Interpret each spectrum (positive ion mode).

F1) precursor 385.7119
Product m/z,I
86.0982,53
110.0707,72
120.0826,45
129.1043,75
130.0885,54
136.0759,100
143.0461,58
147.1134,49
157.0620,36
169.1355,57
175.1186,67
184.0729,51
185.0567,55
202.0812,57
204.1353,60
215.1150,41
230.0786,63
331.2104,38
Fragments with one fitting formula: 147.1134 C6H15N2O2+. Observed at 155 s.

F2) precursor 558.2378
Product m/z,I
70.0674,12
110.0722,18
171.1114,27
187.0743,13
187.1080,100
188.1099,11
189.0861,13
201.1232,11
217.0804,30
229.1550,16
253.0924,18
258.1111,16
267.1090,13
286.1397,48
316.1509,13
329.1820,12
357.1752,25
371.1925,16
Not annotated. Observed at 155 s.

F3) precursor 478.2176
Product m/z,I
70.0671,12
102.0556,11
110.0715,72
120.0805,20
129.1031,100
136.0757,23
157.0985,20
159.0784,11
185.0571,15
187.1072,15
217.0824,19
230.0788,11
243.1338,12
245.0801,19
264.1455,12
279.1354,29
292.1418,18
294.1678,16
Fragments with one fitting formula: 110.0715 C5H8N3+, 102.0556 C4H8NO2+. Commonly read as 110.0715 (histidine immonium), though other structures fit. Observed at 152 s.

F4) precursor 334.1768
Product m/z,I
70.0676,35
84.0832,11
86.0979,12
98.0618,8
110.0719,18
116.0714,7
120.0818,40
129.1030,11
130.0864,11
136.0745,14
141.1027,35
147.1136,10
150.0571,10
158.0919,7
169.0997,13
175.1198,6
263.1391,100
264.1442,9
[M+H]+ of C17H23N3O4; a weak lead is Ala-Pro-Phe, CC(N)C(=O)N1CCCC1C(=O)NC(Cc1ccccc1)C(=O)O or something close to it. Class: Polypeptides. (p = 0.70). Observed at 156 s.
Structure candidates for C17H23N3O4 [M+H]+, most likely first: Ala-Pro-Phe, CC(N)C(=O)N1CCCC1C(=O)NC(Cc1ccccc1)C(=O)O (0.70); other (0.30)
Peak assignments: 263.1391: C14H19N2O3+ (loss of C3H5NO); 147.1136: C6H15N2O2+; 141.1027: C7H13N2O+; 130.0864: C6H12NO2+; 116.0714: C5H10NO2+; 110.0719: C5H8N3+

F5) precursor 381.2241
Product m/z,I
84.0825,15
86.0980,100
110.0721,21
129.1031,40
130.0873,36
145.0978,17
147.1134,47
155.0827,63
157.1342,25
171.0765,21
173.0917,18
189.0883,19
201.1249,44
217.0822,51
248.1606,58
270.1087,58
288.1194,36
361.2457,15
Fragments with one fitting formula: 171.0765 C7H11N2O3+, 157.1342 C8H17N2O+, 147.1134 C6H15N2O2+, 145.0978 C6H13N2O2+, 130.0873 C6H12NO2+. Observed at 153 s.

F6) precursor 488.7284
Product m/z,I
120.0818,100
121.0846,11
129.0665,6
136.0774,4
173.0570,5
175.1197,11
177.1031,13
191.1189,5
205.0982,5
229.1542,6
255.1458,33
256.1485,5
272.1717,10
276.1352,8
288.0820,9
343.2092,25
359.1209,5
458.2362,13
Fragments with one fitting formula: 129.0665 C5H9N2O2+. Observed at 152 s.

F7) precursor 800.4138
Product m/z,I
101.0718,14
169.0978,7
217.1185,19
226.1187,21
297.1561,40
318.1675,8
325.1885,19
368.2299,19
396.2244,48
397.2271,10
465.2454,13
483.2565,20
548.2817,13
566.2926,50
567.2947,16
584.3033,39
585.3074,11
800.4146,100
Ion formula probably C34H58N9O13+. (p = 0.69). Observed at 151 s.
Peak assignments: 800.4146: C34H58N9O13+ (precursor); 226.1187: C10H16N3O3+; 217.1185: C9H17N2O4+; 169.0978: C8H13N2O2+; 101.0718: C4H9N2O+

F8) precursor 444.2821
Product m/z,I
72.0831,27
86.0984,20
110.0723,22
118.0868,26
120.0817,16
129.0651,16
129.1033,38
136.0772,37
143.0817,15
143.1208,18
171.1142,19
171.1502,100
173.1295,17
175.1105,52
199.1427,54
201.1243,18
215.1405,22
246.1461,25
Ion C20H38N5O6+, likely [M+H]+ of C20H37N5O6; structure open. (p = 0.89). Observed at 153 s.
Structure candidates for C20H37N5O6 [M+H]+, most likely first: CC(NC(=O)C(NC(=O)C(N)C(C)C)C(C)C)C(=O)NCC(=O)NC(C(=O)O)C(C)C (in silico) (0.19); other (0.81)
Peak assignments: 246.1461: C10H20N3O4+; 215.1405: C10H19N2O3+; 201.1243: C9H17N2O3+; 175.1105: C10H13N3+•; 173.1295: C8H17N2O2+; 171.1502: C9H19N2O+; 171.1142: C8H15N2O2+; 143.0817: C6H11N2O2+; 118.0868: C5H12NO2+; 110.0723: C5H8N3+

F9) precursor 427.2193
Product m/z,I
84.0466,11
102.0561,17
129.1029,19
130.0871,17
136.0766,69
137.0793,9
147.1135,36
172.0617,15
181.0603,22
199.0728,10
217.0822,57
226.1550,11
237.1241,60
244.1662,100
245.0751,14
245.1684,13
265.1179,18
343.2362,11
Candidate ion formulas, none certain: C19H31N4O7+ (score 0.15, explains 84%). Fragments with one fitting formula: 147.1135 C6H15N2O2+, 130.0871 C6H12NO2+, 102.0561 C4H8NO2+. Observed at 147 s.

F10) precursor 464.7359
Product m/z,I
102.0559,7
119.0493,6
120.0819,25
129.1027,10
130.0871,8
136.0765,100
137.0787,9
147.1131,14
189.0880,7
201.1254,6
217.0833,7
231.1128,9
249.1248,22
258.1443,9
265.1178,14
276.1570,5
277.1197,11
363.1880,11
Fragments with one fitting formula: 147.1131 C6H15N2O2+, 130.0871 C6H12NO2+, 102.0559 C4H8NO2+. Observed at 155 s.

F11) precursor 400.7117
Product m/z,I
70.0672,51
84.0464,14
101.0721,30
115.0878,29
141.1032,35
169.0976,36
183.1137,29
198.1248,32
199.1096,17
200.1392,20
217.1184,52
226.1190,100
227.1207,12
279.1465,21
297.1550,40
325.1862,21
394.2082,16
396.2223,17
Fragments with one fitting formula: 141.1032 C7H13N2O+, 115.0878 C5H11N2O+, 101.0721 C4H9N2O+. Observed at 151 s.

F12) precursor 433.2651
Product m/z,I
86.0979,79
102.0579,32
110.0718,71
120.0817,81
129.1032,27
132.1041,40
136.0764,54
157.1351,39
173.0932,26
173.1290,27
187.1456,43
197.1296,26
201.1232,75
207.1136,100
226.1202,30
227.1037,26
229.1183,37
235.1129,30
Ion C19H37N4O7+, likely [M+H]+ of C19H36N4O7; structure open. A better scan would help confirm this. (p = 0.83). Observed at 157 s.
Peak assignments: 235.1129: C17H15O+; 229.1183: C10H17N2O4+; 227.1037: C10H15N2O4+; 226.1202: C10H16N3O3+; 207.1136: C11H15N2O2+; 201.1232: C9H17N2O3+; 197.1296: C10H17N2O2+; 187.1456: C9H19N2O2+; 173.1290: C8H17N2O2+; 173.0932: C7H13N2O3+; 110.0718: C5H8N3+

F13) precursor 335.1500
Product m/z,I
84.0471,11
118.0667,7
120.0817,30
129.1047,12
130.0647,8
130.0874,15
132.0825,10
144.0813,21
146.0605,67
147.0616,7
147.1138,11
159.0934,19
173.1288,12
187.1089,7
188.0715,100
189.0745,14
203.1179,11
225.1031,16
Fragments with one fitting formula: 144.0813 C10H10N+, 130.0874 C6H12NO2+. Observed at 146 s.

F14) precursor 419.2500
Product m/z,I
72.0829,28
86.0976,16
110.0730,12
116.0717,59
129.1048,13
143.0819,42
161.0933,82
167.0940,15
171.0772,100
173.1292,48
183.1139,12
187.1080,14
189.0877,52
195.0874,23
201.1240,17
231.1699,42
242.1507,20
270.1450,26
[M+H]+ of C18H34N4O7; a weak lead is CC(C)CC(NC(=O)C(NC(=O)C(NC(=O)C(N)CO)C(C)O)C(C)C)C(=O)O or something close to it. Class: Carboxylic acids and derivatives. (p = 0.51). Observed at 156 s.
Structure candidates for C18H34N4O7 [M+H]+, most likely first: CC(C)CC(NC(=O)C(NC(=O)C(NC(=O)C(N)CO)C(C)O)C(C)C)C(=O)O (0.22); CCC(C)C(NC(=O)C(NC(=O)C(NC(=O)C(N)CO)C(C)O)C(C)C)C(=O)O (in silico) (0.04); other (0.74)
Peak assignments: 270.1450: C12H20N3O4+; 242.1507: C11H20N3O3+; 201.1240: C9H17N2O3+; 189.0877: C7H13N2O4+; 187.1080: C8H15N2O3+; 183.1139: C9H15N2O2+; 173.1292: C8H17N2O2+; 171.0772: C7H11N2O3+; 167.0940: C7H11N4O+; 161.0933: C6H13N2O3+; 143.0819: C6H11N2O2+; 116.0717: C5H10NO2+; 86.0976: C5H12N+

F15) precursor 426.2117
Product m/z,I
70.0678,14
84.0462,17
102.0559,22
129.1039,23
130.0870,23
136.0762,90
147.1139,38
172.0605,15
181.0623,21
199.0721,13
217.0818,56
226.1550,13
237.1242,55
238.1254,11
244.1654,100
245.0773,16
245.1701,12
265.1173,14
Fragments with one fitting formula: 130.0870 C6H12NO2+, 102.0559 C4H8NO2+. Observed at 149 s.

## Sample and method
Species: Mus musculus
Acquired on: impact
Study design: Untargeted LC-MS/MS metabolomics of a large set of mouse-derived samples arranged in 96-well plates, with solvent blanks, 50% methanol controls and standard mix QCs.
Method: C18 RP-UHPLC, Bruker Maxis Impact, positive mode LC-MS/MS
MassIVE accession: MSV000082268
